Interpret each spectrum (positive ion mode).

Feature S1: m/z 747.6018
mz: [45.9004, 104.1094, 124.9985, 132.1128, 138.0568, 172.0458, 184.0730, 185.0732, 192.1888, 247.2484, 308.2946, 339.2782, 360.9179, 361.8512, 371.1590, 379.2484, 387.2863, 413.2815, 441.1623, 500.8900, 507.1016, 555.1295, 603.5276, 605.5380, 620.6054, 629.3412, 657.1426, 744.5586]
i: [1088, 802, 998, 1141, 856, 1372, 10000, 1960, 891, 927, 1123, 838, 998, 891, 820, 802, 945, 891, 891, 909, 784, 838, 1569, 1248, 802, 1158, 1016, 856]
ion: [null, null, "C4HN2O3+", null, null, null, null, null, null, null, "C20H38NO+", null, null, null, null, null, null, null, null, null, null, null, null, null, null, null, null, null]
Identity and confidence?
Ion formula probably C41H84N2O7P+. RT = 6.1 min

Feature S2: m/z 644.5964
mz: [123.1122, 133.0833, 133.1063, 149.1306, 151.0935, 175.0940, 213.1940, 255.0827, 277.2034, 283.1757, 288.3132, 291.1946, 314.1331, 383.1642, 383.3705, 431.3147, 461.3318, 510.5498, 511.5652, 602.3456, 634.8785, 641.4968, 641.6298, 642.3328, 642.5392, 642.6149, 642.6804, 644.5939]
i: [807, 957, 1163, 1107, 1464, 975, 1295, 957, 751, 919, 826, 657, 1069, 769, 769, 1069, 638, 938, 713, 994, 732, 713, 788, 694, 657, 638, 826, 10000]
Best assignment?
Ion formula C40H79NNaO3+; adduct and structure open. This ion alone may not settle the call. RT = 9.6 min

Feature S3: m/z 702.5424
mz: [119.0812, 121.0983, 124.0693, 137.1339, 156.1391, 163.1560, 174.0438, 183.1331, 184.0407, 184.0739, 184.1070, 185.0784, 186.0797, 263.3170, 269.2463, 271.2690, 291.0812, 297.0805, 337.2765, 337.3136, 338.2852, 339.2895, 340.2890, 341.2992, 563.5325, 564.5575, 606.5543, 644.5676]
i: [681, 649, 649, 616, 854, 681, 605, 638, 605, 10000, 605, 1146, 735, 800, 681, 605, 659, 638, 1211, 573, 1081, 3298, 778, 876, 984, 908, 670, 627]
ion: [null, null, null, null, "C9H18NO+", null, null, null, null, null, null, null, null, null, "C17H33O2+", null, null, null, "C24H35N+•", null, "C24H36N+", "C21H39O3+", null, null, null, null, null, null]
What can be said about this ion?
Ion formula probably C39H77NO7P+. Class: Glycerophospholipids. RT = 9.6 min

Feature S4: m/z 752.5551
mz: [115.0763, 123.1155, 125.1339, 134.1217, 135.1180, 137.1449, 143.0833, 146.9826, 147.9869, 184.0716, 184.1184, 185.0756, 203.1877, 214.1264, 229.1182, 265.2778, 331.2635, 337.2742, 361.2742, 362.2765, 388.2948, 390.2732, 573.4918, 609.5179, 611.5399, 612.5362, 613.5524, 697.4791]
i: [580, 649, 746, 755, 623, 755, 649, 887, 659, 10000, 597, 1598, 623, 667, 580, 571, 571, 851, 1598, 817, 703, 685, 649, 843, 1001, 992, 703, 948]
ion: ["C6H11O2+", null, null, null, null, null, null, null, null, null, null, null, null, null, "C8H22O5P+", null, "C22H35O2+", "C21H37O3+", "C23H37O3+", null, "C21H43NO3P+", null, null, null, "C41H71O3+", "C40H70NO3+", "C41H73O3+", null]
Best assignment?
Ion formula probably C43H79NO7P+. RT = 8.7 min

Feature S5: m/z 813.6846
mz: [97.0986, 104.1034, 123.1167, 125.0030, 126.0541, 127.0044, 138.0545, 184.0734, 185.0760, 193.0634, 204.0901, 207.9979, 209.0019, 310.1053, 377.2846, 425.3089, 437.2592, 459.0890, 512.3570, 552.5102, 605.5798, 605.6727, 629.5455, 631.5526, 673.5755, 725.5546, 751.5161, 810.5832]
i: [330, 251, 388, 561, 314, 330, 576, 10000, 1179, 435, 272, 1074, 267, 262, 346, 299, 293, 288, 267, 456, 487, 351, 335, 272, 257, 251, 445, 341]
ion: [null, null, null, null, null, null, "C7H8NO2+", null, null, null, null, null, null, null, null, null, null, null, null, null, null, null, null, null, null, null, null, null]
What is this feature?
Likely the lipid SM 42:2;O2 (C47H93N2O6P, [M+H]+). RT = 6.9 min

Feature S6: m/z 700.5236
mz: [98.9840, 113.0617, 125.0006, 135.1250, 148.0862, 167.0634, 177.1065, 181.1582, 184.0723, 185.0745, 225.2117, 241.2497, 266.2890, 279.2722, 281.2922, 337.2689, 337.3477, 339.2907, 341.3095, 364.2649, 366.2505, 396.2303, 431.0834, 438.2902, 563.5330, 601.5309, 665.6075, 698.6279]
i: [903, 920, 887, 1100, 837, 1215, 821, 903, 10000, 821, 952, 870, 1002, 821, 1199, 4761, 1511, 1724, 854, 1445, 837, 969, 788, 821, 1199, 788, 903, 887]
ion: ["H4O4P+", null, "C2H6O4P+", null, null, null, null, "C12H21O+", null, null, null, null, null, null, null, null, "C23H45O+", "C21H39O3+", null, "C25H34NO+", null, null, null, null, null, "C36H74O4P+ loss of C3HNO3", null, null]
What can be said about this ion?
Ion formula probably C39H75NO7P+. A better scan would help confirm this. RT = 9.4 min

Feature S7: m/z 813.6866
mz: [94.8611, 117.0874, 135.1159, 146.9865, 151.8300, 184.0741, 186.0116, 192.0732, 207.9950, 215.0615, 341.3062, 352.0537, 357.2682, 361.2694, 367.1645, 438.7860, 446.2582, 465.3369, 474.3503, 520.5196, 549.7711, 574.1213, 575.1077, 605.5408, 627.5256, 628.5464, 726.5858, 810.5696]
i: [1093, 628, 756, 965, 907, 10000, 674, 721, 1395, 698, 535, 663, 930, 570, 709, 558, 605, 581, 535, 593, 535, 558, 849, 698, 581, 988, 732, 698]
ion: [null, null, "C10H15+", null, null, null, null, null, null, null, null, null, null, null, null, null, null, null, null, null, null, null, null, null, "C36H72N2O4P+", null, null, null]
What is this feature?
Likely the lipid SM 42:2;O2 (C47H93N2O6P, [M+H]+). RT = 6.4 min

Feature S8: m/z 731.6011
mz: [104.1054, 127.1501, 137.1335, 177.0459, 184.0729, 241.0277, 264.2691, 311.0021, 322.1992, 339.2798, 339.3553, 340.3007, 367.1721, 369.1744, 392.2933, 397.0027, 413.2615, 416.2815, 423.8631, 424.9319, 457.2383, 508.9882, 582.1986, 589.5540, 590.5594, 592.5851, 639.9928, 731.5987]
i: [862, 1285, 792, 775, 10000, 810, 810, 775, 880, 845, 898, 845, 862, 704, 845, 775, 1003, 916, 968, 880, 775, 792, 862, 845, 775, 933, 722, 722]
ion: [null, null, null, null, null, null, "C18H34N+", null, null, null, null, "C24H38N+", null, null, null, null, null, null, null, null, null, null, null, null, "C35H77NO3P+", null, null, "C41H84N2O6P+ (precursor)"]
Annotation?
Ion formula probably C41H84N2O6P+. A better scan would help confirm this. RT = 5.9 min

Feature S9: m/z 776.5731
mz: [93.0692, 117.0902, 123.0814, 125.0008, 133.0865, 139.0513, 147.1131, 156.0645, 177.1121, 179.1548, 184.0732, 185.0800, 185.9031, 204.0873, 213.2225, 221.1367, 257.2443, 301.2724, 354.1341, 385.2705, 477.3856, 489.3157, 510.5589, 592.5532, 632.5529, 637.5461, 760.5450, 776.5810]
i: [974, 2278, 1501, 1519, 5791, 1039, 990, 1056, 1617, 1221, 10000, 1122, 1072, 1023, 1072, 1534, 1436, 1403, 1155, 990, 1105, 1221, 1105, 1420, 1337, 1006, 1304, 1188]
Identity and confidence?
Small ions: 133.0865 C6H13O3+, 93.0692 C7H9+. No formula scored well. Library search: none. RT = 6.8 min

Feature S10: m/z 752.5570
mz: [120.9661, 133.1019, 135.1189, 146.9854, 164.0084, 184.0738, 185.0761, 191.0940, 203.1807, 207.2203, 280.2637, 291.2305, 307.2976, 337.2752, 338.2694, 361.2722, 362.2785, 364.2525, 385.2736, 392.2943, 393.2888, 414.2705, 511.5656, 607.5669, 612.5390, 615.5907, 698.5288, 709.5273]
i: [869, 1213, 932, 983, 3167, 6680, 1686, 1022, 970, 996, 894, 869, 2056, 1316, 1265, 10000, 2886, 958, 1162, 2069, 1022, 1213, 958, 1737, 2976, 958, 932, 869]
ion: [null, "C10H13+", null, null, null, null, null, "C11H13NO2+•", null, null, "C18H34NO+", "C19H31O2+", "C21H39O+", null, "C20H36NO3+", "C23H37O3+", null, null, "C25H37O3+", null, null, null, null, "C39H75O4+", null, null, "C43H73NO4P+ loss of 3 H2O", null]
What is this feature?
Ion formula probably C43H79NO7P+. Class: Glycerophospholipids. RT = 9.7 min

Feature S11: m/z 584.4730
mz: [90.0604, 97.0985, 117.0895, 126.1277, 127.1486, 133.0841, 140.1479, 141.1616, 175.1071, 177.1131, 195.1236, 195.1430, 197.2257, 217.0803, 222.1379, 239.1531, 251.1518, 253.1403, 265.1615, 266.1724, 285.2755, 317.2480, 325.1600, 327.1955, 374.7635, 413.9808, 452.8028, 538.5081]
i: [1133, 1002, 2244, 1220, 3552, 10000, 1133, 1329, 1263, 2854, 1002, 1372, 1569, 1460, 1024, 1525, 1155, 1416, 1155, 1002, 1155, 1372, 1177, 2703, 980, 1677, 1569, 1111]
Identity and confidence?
Ion formula probably C30H66NO9+. A better scan would help confirm this. Much of the strong signal is not assigned to this ion. RT = 7.7 min

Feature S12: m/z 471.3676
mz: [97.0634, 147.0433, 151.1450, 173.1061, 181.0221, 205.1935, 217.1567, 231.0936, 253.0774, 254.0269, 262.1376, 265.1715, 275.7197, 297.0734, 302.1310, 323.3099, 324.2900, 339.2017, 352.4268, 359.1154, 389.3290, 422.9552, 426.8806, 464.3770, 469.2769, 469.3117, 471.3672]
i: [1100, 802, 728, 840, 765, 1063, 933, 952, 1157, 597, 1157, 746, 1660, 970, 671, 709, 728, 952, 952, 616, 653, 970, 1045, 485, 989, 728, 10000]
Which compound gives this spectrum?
Ion formula probably C27H51O6+. RT = 8.2 min

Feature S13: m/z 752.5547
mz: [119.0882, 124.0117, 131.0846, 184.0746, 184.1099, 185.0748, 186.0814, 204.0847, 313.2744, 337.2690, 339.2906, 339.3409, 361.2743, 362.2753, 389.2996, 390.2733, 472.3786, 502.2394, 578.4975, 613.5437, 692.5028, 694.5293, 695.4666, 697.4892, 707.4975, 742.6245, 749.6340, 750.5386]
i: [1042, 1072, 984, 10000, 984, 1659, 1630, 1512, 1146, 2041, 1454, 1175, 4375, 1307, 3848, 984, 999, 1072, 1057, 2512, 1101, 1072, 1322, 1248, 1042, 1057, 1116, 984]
ion: [null, null, "C10H11+", null, "C6H19NO3P+", null, null, null, "C19H37O3+", null, "C21H39O3+", null, "C23H37O3+", null, null, null, "C30H50NO3+", null, null, null, "C40H71NO6P+ loss of C3H8O", "C41H75O6P+•", null, null, "C41H72O7P+ loss of C2H7N", null, null, null]
Annotation?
Ion formula probably C43H79NO7P+. RT = 8.1 min

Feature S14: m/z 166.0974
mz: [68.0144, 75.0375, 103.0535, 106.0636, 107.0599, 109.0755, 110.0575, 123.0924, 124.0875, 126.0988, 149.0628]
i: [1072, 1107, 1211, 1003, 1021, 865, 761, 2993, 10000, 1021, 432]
ion: [null, null, null, null, "C6H7N2+ loss of C2H5NO", "C6H9N2+ loss of C2H3NO", null, "C7H11N2+ loss of HNCO", "C6H10N3+ loss of C2H2O", null, null]
What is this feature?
C8H12N3O+; most likely C8H11N3O as [M+H]+. No structure assigned. RT = 9.6 min

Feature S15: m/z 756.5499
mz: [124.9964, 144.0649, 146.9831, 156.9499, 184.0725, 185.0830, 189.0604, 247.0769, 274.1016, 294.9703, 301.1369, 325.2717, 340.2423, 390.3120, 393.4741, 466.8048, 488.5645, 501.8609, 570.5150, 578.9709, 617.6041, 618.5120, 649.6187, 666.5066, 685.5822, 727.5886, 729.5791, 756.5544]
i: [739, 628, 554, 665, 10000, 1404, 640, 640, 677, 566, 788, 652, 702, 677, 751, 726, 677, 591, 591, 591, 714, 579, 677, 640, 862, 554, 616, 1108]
ion: [null, "C6H10NO3+", "C4H4O4P+", null, null, "C12H11NO+•", null, null, null, null, null, "C20H37O3+", null, "C21H45NO3P+", null, null, null, null, null, null, null, null, null, null, null, null, null, "C42H79NO8P+ (precursor)"]
Best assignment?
Likely the lipid PC 34:3 (C42H78NO8P, [M+H]+). RT = 6.6 min

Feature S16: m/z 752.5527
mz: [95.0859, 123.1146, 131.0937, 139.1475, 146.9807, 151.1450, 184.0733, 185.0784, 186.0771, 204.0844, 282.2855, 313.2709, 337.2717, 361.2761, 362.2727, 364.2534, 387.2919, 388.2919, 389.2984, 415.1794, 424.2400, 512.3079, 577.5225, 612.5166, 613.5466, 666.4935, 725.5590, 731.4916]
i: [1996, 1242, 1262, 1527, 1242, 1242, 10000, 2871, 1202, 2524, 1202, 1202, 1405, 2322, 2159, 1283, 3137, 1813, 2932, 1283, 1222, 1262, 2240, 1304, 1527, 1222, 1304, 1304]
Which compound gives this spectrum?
Small ions: 139.1475 C10H19+, 95.0859 C7H11+. No formula scored well. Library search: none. RT = 7.0 min

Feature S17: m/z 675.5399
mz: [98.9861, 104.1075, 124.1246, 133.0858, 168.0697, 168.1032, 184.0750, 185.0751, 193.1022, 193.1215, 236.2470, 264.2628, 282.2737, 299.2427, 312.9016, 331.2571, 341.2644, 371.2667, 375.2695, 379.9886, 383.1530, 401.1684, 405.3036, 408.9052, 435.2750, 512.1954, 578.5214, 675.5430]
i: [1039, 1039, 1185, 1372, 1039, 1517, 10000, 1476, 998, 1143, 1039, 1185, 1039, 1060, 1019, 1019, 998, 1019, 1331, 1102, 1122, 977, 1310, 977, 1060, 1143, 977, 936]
ion: [null, "C5H14NO+", null, null, null, null, null, null, "C15H13+", "C12H17O2+", null, null, null, null, null, null, null, null, null, null, null, null, null, null, null, null, null, "C37H76N2O6P+ (precursor)"]
Identity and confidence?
Likely the lipid SM 32:1;O2 (C37H75N2O6P, [M+H]+). A better scan would help confirm this. RT = 7.0 min

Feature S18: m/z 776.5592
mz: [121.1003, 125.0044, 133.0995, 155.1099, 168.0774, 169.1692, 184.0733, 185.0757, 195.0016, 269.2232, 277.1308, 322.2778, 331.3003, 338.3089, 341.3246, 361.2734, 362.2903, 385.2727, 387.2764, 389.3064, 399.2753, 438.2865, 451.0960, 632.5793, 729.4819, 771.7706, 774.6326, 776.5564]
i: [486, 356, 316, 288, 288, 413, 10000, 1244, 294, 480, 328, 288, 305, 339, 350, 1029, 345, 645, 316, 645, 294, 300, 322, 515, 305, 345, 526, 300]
ion: ["C9H13+", null, null, null, null, null, null, null, null, null, null, null, null, null, null, "C23H37O3+", null, null, null, "C25H41O3+", null, null, null, "C44H74NO+", null, null, null, "C45H79NO7P+ (precursor)"]
Best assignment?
Ion formula probably C45H79NO7P+. Class: Glycerophospholipids. RT = 7.8 min

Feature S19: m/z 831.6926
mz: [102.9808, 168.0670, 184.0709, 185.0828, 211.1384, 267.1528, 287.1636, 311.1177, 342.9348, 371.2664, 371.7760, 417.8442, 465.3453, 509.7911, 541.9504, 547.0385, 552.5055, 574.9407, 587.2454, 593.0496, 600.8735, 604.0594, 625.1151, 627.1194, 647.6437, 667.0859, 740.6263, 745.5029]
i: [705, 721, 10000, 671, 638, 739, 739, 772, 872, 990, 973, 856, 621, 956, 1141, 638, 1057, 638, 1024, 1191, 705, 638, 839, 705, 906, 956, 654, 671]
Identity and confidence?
Ion formula probably C47H96N2O7P+. A better scan would help confirm this. RT = 5.8 min

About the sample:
Acquired on: maXis
Study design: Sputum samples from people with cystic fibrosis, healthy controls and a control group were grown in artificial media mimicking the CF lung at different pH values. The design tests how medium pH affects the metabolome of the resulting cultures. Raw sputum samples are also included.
Run details: run type: blank
Project: WinCF pH Experiments
Keywords: cystic fibrosis
Accession: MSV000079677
